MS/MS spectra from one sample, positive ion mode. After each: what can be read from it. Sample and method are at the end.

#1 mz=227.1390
69.034 / 3
71.086 / 2
76.028 / 2
86.060 / 6 C4H8NO+ (loss of C7H11NO2)
90.977 / 2
97.028 / 19 C5H5O2+ (loss of C6H14N2O)
107.849 / 2
114.055 / 9 C5H8NO2+ (loss of C6H11NO)
129.066 / 16 C5H9N2O2+ (loss of C6H10O)
132.066 / 3
157.061 / 100 C6H9N2O3+ from *C1(CC)C(=O)NC(=O)NC1=O
210.942 / 2
227.142 / 4
-> [M+H]+ of C11H18N2O3, probably pentobarbital, CCCC(C)C1(CC)C(=O)NC(=O)NC1=O. It comes off at 290 s.
Possible structures for C11H18N2O3 [M+H]+ (probability): pentobarbital, CCCC(C)C1(CC)C(=O)NC(=O)NC1=O 0.74; not listed 0.26

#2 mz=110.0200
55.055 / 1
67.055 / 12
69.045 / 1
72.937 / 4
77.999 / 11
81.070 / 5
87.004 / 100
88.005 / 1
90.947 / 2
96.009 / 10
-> Likely magnesium adduct ion: MgC2H4N3O+. A better scan would help confirm this. It comes off at 293 s.

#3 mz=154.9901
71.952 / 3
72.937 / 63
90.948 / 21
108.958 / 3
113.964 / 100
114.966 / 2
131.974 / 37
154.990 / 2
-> Likely inorganic or metal-containing ion. It comes off at 297 s.

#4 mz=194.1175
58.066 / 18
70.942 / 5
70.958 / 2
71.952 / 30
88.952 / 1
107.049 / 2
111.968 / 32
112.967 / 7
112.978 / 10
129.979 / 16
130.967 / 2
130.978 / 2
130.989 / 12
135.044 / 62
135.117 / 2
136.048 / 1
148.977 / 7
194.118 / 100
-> C11H16NO2+; most likely C11H16NO2 as [M]+. No structure assigned. It comes off at 298 s.

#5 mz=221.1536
81.070 / 21 C6H9+ (loss of C8H12O2)
93.070 / 17 C7H9+ (loss of C7H12O2)
105.070 / 16 C8H9+ (loss of C6H12O2)
107.085 / 46 C8H11+ (loss of C6H10O2)
113.964 / 18
119.085 / 30 C9H11+ (loss of C5H10O2)
121.101 / 7 C9H13+ (loss of C5H8O2)
133.101 / 7 C10H13+ (loss of C4H8O2)
138.959 / 27
156.970 / 81
159.117 / 18 C12H15+ (loss of C2H6O2)
161.132 / 100 C12H17+ (loss of C2H4O2)
165.091 / 16 C10H13O2+ (loss of C4H8)
175.148 / 16 C13H19+ (loss of CH2O2)
185.133 / 22 C14H17+ (loss of 2 H2O)
203.143 / 38 C14H19O+ (loss of H2O)
205.122 / 17 C13H17O2+ (loss of CH4)
221.154 / 67 precursor
-> C14H21O2+; most likely C14H20O2 as [M+H]+. No structure assigned. It comes off at 299 s.
Possible structures for C14H20O2 [M+H]+ (probability): C=C1CCCC2(C)CC3OC(=O)CC3CC12 0.10; not listed 0.90

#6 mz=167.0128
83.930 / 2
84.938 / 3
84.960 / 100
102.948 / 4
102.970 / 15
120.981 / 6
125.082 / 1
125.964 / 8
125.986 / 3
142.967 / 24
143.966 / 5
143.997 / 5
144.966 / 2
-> Likely inorganic or metal-containing ion. It comes off at 301 s.

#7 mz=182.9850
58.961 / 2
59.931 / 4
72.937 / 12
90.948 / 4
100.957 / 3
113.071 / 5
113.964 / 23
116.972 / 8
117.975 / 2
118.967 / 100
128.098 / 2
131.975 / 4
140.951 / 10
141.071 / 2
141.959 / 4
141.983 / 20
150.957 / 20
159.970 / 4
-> Likely inorganic or metal-containing ion. It comes off at 303 s.

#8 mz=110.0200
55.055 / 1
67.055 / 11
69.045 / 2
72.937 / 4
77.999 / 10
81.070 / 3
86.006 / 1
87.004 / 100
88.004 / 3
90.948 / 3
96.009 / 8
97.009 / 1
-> Likely magnesium adduct ion: MgC2H4N3O+. A better scan would help confirm this. It comes off at 304 s.

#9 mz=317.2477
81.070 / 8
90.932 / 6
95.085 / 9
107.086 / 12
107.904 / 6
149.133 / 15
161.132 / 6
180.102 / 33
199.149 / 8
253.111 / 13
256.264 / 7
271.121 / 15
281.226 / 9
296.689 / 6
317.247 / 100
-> C21H33O2+; most likely C21H32O2 as [M+H]+. No structure assigned. It comes off at 306 s.

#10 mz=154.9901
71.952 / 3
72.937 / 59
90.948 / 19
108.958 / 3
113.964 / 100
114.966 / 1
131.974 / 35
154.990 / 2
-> Likely inorganic or metal-containing ion. It comes off at 309 s.

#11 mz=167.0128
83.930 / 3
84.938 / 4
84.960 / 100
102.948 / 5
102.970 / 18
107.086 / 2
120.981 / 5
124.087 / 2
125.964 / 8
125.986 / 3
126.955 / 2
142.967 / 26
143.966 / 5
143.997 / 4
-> Likely inorganic or metal-containing ion. It comes off at 312 s.

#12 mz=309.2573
70.911 / 3
70.967 / 3
87.992 / 3
95.085 / 6 C7H11+
109.102 / 5 C8H13+
109.136 / 4
145.101 / 16 C11H13+ (loss of C12H20)
149.133 / 7 C11H17+ (loss of C12H16)
187.148 / 5 C14H19+ (loss of C9H14)
199.149 / 7 C15H19+ (loss of C8H14)
201.165 / 4 C15H21+ (loss of C8H12)
213.164 / 4 C16H21+ (loss of C7H12)
309.257 / 100 precursor
-> Tentative composition C23H33+. It comes off at 314 s.

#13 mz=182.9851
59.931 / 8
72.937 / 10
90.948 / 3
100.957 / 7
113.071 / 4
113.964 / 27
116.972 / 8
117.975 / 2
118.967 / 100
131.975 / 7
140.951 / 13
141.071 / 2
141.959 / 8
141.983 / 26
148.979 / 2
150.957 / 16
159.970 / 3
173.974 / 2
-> Likely inorganic or metal-containing ion. It comes off at 314 s.

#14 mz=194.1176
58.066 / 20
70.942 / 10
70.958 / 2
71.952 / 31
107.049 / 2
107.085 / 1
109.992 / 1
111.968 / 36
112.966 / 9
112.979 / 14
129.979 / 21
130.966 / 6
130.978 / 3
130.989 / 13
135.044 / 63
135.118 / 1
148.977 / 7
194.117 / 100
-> C11H16NO2+; most likely C11H16NO2 as [M]+. No structure assigned. It comes off at 317 s.

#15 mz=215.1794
69.904 / 2
81.070 / 5 C6H9+ (loss of C10H14)
84.960 / 3
95.086 / 3 C7H11+ (loss of C9H12)
105.070 / 4 C8H9+ (loss of C8H14)
107.086 / 10 C8H11+ (loss of C8H12)
119.085 / 11 C9H11+ (loss of C7H12)
121.101 / 10 C9H13+ (loss of C7H10)
133.101 / 10 C10H13+ (loss of C6H10)
133.929 / 4
135.117 / 3 C10H15+ (loss of C6H8)
145.101 / 9 C11H13+ (loss of C5H10)
149.941 / 3
151.937 / 18
159.117 / 16 C12H15+ (loss of C4H8)
173.133 / 9 C13H17+ (loss of C3H6)
215.180 / 100 precursor
-> Composition C16H23+; not identified further. It comes off at 320 s.

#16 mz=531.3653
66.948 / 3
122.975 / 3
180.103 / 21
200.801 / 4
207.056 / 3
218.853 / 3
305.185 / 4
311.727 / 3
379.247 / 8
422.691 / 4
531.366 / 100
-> Tentative composition C30H52NaO6+. A better scan would help confirm this. It comes off at 321 s.

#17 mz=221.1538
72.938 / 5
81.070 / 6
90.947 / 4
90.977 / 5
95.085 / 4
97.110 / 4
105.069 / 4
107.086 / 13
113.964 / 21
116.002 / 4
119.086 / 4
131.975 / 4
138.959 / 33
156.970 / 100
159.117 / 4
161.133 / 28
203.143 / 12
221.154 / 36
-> Composition C14H21O2+; not identified further. A better scan would help confirm this. Much of the strong signal is not assigned to this ion. It comes off at 323 s.

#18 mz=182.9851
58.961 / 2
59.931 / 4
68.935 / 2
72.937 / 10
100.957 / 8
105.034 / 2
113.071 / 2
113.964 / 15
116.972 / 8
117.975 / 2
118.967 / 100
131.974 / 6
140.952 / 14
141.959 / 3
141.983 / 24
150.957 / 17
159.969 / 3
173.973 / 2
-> Likely inorganic or metal-containing ion. It comes off at 326 s.

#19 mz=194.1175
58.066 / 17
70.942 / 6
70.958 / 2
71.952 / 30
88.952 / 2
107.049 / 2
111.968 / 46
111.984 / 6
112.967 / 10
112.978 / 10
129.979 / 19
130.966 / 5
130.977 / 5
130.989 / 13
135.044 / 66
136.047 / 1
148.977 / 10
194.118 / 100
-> C11H16NO2+; most likely C11H16NO2 as [M]+. No structure assigned. It comes off at 328 s.

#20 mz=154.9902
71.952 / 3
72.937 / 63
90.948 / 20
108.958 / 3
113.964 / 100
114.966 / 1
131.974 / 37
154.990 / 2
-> Likely inorganic or metal-containing ion. It comes off at 333 s.

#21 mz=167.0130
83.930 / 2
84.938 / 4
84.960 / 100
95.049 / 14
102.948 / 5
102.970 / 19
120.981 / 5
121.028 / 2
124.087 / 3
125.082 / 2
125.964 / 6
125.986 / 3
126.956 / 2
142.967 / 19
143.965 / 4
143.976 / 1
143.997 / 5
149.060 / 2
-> Likely inorganic or metal-containing ion. It comes off at 338 s.

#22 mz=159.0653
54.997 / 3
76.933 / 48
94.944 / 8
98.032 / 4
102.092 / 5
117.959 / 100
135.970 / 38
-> Likely inorganic or metal-containing ion. It comes off at 340 s.

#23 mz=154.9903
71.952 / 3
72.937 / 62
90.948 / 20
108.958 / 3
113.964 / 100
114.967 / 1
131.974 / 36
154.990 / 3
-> Likely inorganic or metal-containing ion. It comes off at 343 s.

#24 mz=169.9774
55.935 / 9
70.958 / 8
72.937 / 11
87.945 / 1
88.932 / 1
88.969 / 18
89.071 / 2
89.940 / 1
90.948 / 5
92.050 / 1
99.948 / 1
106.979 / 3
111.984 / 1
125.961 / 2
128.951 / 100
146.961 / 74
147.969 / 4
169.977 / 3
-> Likely inorganic or metal-containing ion. It comes off at 348 s.

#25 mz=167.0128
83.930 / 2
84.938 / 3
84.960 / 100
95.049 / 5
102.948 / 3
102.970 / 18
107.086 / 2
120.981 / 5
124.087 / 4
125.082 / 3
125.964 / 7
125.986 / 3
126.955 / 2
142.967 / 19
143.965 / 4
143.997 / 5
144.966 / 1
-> Likely inorganic or metal-containing ion. It comes off at 349 s.

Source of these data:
Source: Rattus norvegicus
Instrument: Q Exactive
Sample: extract: 50% MeOH; method: C18 reverse phase, positive mode, Q Exactive; setting: site NY; material: cecum
Title: CMI - SEED - Cecum Metabolomics
Accession: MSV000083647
